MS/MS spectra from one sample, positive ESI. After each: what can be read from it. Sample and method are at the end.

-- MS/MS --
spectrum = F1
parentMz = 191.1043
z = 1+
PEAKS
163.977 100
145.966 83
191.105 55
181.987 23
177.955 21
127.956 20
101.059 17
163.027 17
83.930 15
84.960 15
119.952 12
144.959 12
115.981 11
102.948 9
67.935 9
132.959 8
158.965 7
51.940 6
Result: Ion formula probably C10H16NaO2+. Possibly formed in the source. Much of the strong signal is not assigned to this ion. RT = 530 s

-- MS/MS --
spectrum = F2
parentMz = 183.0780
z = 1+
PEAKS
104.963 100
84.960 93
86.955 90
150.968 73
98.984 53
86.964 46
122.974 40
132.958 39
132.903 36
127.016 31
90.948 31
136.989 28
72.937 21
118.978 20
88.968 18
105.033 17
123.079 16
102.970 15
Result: Ion formula probably C6H16O4P+. This spectrum alone may not be enough to confirm it. Much of the strong signal is not assigned to this ion. RT = 530 s

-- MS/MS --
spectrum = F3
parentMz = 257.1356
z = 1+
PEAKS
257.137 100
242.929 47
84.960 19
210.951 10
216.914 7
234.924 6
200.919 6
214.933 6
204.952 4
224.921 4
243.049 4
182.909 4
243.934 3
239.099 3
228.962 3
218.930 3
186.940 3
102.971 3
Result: Reads as inorganic or metal-containing ion. RT = 531 s

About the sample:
Organism: Mus musculus
Acquired on: Q Exactive HF
Material: pancreatic islets
Study: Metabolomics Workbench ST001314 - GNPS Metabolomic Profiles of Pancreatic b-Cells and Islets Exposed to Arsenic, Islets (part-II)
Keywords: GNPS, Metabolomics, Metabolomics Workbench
